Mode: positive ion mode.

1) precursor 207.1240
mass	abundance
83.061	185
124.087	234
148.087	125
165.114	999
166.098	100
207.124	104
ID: Ion C10H15N4O+, likely [M+H]+ of C10H14N4O; structure open. Observed at 163 s.
Peaks: m/z 207.124 precursor; m/z 166.098 C8H12N3O+ loss of C2H3N; m/z 165.114 C8H13N4+ loss of C2H2O; m/z 148.087 C8H10N3+ loss of C2H5NO; m/z 124.087 C6H10N3+ loss of C4H5NO; m/z 83.061 C4H7N2+

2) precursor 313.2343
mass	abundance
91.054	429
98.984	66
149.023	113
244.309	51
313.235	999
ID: [M+Na]+ of C16H34O4; a weak lead is 2-[2-(2-decoxyethoxy)ethoxy]ethanol, CCCCCCCCCCOCCOCCOCCO or something close to it. Class: Organooxygen compounds. Another ion of the same compound would help confirm this. Observed at 154 s.
Peaks: m/z 313.235 precursor; m/z 91.054 C7H7+

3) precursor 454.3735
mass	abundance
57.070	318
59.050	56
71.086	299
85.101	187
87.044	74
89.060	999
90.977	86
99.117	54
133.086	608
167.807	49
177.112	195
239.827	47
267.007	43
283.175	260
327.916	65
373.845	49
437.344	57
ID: [M+NH4]+ of C23H48O7; a weak lead is CCCCCCCCCCCOCCOCCOCCOCCOCCOCCO or something close to it. Class: Organooxygen compounds. Observed at 157 s.
Peaks: m/z 283.175 C12H27O7+; m/z 177.112 C8H17O4+; m/z 133.086 C6H13O3+; m/z 99.117 C7H15+; m/z 89.060 C4H9O2+; m/z 87.044 C4H7O2+; m/z 85.101 C6H13+; m/z 71.086 C5H11+; m/z 59.050 C3H7O+; m/z 57.070 C4H9+
Candidates for C23H48O7 [M+NH4]+, with the chance of each: CCCCCCCCCCCOCCOCCOCCOCCOCCOCCO 0.67; not listed 0.33

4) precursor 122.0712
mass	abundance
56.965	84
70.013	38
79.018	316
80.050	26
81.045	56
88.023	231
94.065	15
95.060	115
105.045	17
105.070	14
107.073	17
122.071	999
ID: Ion formula probably C6H8N3+. Possibly formed in the source. Observed at 148 s.

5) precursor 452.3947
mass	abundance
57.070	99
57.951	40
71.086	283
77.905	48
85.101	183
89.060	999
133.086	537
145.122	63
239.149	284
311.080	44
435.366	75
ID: [M+NH4]+ of C24H50O6; a weak lead is CCCCCCCCCCCCCCOCCOCCOCCOCCOCCO or something close to it. Class: Organooxygen compounds. Observed at 168 s.
Peaks: m/z 239.149 C10H23O6+; m/z 145.122 C8H17O2+; m/z 85.101 C6H13+; m/z 71.086 C5H11+; m/z 57.070 C4H9+
Candidates for C24H50O6 [M+NH4]+, with the chance of each: CCCCCCCCCCCCCCOCCOCCOCCOCCOCCO 0.33; not listed 0.67

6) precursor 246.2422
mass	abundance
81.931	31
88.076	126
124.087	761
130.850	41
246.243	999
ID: Ion formula probably C14H32NO2+. Observed at 147 s.

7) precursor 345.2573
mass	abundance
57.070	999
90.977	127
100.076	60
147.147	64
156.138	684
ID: Ion C17H34N3O4+, likely [M+H]+ of C17H33N3O4; structure open. The selected precursor is its M+1 isotope peak. Observed at 163 s.

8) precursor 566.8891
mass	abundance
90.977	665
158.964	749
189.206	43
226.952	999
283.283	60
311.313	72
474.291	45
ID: Likely inorganic or metal-containing ion. Observed at 195 s.

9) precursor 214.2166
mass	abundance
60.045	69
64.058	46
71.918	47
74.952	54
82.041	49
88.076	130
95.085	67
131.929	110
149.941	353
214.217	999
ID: Ion C13H28NO+, likely [M+H]+ of C13H27NO; structure open. Observed at 153 s.

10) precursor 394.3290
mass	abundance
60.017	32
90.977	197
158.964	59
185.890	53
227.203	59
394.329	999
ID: The ion is C22H45NNaO3+. Another ion of the same compound would help confirm this. Observed at 155 s.

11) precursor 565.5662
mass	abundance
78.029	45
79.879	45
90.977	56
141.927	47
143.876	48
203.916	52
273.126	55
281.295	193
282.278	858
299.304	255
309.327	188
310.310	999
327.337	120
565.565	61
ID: [M+H]+ of C36H72N2O2; a weak lead is N-[2-(hexadecanoylamino)ethyl]octadecanamide, CCCCCCCCCCCCCCCCCC(=O)NCCNC(=O)CCCCCCCCCCCCCCC or something close to it. Class: Fatty Acyls. Observed at 186 s.
Peaks: m/z 565.565 precursor; m/z 327.337 C20H43N2O+; m/z 310.310 C20H40NO+; m/z 309.327 C20H41N2+; m/z 282.278 C18H36NO+; m/z 281.295 C18H37N2+
Candidates for C36H72N2O2 [M+H]+, with the chance of each: N-[2-(hexadecanoylamino)ethyl]octadecanamide, CCCCCCCCCCCCCCCCCC(=O)NCCNC(=O)CCCCCCCCCCCCCCC 0.59; not listed 0.41

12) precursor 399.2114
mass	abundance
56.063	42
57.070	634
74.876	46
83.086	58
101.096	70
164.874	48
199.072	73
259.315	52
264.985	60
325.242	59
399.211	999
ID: No confident formula. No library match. Observed at 166 s.

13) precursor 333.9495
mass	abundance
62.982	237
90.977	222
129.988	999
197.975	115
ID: Likely inorganic or metal-containing ion. Observed at 205 s.

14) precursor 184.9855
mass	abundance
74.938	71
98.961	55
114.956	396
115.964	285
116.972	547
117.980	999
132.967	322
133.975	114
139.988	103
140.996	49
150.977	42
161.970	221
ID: Likely inorganic or metal-containing ion. Observed at 181 s.

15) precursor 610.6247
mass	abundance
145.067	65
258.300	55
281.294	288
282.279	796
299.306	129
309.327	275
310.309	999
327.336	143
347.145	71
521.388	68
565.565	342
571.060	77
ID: Ion formula probably C38H80N3O2+. Another ion of the same compound would help confirm this. Observed at 177 s.
Peaks: m/z 565.565 C36H73N2O2+ loss of C2H7N; m/z 327.336 C20H43N2O+; m/z 309.327 C20H41N2+; m/z 299.306 C18H39N2O+; m/z 282.279 C18H36NO+; m/z 281.294 C18H37N2+

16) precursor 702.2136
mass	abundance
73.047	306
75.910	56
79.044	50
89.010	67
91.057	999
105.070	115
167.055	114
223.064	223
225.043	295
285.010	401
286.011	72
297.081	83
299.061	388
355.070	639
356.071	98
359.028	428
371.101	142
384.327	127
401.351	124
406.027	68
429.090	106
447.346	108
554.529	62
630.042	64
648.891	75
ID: Likely siloxane background ion. Observed at 180 s.
